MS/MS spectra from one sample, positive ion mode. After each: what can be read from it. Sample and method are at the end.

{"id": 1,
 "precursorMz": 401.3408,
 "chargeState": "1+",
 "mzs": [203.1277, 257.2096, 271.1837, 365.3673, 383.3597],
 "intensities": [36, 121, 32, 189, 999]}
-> The ion is C27H45O2+. This scan alone may not settle the call. Much of the strong signal is not assigned to this ion. RT = 11.4 min

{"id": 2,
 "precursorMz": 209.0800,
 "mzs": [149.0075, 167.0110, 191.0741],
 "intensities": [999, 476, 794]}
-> Best ion formula, uncertain: C11H13O4+. This scan alone may not settle the call. Much of the strong signal is not assigned to this ion. RT = 9.7 min

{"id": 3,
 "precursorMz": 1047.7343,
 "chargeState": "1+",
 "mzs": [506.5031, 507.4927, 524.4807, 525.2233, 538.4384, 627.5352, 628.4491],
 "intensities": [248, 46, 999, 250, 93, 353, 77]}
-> The ion is C52H109N2O14P2+. This scan alone may not settle the call. Much of the strong signal is not assigned to this ion. RT = 9.0 min

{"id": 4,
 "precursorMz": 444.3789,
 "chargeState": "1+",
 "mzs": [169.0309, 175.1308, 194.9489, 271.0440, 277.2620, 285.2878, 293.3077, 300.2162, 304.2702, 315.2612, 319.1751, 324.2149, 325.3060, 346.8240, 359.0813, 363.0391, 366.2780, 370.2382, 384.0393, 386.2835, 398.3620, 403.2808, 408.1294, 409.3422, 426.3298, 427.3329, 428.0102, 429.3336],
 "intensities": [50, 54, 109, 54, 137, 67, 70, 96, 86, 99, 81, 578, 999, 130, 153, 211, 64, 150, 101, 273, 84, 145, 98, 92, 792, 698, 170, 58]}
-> Best ion formula, uncertain: C24H50N3O4+. This scan alone may not settle the call. Much of the strong signal is not assigned to this ion. RT = 9.7 min

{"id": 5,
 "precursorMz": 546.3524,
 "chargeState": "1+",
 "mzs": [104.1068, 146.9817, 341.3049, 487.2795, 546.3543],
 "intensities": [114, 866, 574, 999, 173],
 "label": ["C5H14NO+", "C2H5NaO4P+", "C21H41O3+", "C23H45NaO7P+ loss of C3H9N", "C26H54NNaO7P+ (precursor)"]}
-> Tentatively the lipid LPC 18:0 (C26H54NO7P, [M+Na]+). RT = 8.8 min

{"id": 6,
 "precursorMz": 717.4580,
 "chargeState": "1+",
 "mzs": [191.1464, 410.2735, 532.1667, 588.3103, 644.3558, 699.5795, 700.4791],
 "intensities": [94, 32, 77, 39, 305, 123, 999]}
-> Best ion formula, uncertain: C42H61N4O6+. This scan alone may not settle the call. Much of the strong signal is not assigned to this ion. RT = 10.5 min

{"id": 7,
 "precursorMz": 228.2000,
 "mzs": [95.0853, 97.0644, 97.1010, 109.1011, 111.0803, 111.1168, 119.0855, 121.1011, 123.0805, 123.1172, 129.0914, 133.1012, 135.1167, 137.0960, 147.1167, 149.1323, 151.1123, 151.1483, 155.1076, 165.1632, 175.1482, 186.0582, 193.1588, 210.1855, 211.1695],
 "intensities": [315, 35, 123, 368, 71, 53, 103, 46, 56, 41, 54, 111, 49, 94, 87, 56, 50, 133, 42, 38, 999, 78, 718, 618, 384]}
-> Formula: undetermined. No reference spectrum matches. RT = 9.8 min

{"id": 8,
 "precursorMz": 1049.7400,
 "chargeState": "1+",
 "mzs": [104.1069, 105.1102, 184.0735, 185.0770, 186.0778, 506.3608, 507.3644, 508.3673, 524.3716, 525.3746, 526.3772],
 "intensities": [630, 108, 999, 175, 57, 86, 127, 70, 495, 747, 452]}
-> The ion is C52H109N2O14P2+. What was isolated is the M+2 isotope of that ion. RT = 9.0 min

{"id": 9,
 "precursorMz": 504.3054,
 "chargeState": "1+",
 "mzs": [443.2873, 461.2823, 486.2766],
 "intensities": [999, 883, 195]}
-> The ion is C23H48NNaO7P+. This scan alone may not settle the call. Much of the strong signal is not assigned to this ion. RT = 9.3 min

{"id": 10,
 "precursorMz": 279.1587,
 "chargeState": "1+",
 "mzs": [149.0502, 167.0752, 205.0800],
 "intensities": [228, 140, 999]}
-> The ion is C16H23O4+. This scan alone may not settle the call. Much of the strong signal is not assigned to this ion. RT = 11.3 min

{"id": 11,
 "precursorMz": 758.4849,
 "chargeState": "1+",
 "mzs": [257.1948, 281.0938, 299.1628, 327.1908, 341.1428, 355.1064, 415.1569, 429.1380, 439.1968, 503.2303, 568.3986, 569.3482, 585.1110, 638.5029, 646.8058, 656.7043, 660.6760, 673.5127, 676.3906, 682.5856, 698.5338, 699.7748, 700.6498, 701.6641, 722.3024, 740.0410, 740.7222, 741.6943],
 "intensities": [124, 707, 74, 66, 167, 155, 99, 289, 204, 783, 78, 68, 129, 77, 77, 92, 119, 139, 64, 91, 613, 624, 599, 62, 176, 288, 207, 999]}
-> Best ion formula, uncertain: C44H64N5O6+. Another ion of the same compound would help confirm this. RT = 10.5 min

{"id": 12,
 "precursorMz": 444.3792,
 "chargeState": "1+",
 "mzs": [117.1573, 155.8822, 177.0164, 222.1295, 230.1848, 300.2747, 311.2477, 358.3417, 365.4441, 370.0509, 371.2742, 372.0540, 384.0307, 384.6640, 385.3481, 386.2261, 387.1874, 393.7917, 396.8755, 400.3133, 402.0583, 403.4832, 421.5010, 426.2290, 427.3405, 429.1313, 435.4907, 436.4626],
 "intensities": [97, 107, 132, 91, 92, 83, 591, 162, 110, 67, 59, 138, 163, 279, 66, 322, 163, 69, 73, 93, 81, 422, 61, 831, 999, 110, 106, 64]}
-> Likely siloxane background ion. This scan alone may not settle the call. RT = 10.3 min

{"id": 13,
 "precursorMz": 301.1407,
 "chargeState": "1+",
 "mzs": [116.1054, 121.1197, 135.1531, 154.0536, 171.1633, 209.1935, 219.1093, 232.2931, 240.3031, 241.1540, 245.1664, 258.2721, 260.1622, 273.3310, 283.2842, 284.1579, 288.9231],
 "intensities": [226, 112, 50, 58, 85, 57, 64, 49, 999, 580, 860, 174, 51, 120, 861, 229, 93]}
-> Best ion formula, uncertain: C16H22NaO4+. This scan alone may not settle the call. RT = 9.9 min

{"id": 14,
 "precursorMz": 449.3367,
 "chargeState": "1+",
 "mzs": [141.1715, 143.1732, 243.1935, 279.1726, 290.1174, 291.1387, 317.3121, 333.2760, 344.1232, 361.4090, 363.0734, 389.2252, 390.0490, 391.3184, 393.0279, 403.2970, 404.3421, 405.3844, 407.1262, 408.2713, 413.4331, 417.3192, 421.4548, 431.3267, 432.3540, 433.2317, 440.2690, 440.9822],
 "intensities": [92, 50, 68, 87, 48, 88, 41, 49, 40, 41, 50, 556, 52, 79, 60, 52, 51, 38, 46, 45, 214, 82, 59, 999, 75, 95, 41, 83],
 "label": ["", "", "", "", "", "", "", "", "", "", "", "", "", "", "", "", "", "", "", "", "", "", "", "C26H43N2O3+ loss of H2O", "", "", "", ""]}
-> Best ion formula, uncertain: C26H45N2O4+. RT = 10.6 min

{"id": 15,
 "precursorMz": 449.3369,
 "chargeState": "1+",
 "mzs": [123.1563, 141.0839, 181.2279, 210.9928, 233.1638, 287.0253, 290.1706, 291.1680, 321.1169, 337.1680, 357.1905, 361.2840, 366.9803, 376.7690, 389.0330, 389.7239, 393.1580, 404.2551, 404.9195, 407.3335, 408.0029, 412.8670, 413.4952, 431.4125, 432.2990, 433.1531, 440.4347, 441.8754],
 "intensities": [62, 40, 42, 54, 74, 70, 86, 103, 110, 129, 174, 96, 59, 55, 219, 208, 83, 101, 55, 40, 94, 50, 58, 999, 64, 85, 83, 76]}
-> Best ion formula, uncertain: C26H45N2O4+. This scan alone may not settle the call. Much of the strong signal is not assigned to this ion. RT = 11.3 min

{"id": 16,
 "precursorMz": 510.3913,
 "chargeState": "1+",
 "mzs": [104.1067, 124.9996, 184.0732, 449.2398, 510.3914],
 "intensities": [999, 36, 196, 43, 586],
 "label": ["C5H14NO+", "", "C5H15NO4P+", "", "C26H57NO6P+ (precursor)"]}
-> Likely the lipid LPC O-18:0 (C26H56NO6P, [M+H]+). RT = 10.1 min

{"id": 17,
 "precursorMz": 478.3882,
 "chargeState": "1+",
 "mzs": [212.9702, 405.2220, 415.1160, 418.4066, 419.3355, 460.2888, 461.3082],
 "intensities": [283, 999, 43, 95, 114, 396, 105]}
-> Best ion formula, uncertain: C29H52NO4+. This scan alone may not settle the call. Much of the strong signal is not assigned to this ion. RT = 11.7 min

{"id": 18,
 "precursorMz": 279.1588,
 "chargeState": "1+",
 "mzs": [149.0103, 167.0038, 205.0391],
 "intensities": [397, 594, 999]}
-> The ion is C16H23O4+. This scan alone may not settle the call. Much of the strong signal is not assigned to this ion. RT = 11.6 min

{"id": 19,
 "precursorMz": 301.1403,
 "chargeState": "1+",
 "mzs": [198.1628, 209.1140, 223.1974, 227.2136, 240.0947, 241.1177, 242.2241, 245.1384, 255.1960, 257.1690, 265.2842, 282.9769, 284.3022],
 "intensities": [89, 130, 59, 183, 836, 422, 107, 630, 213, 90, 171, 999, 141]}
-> The ion is C16H22NaO4+. Another ion of the same compound would help confirm this. RT = 10.4 min

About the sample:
Instrument: LTQ Velos ETD
Preparation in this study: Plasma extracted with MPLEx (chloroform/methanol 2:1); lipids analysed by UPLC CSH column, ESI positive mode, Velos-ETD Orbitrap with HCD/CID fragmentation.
Method: LC-MS/MS lipidomics, positive mode
Run type: pooled QC
Project: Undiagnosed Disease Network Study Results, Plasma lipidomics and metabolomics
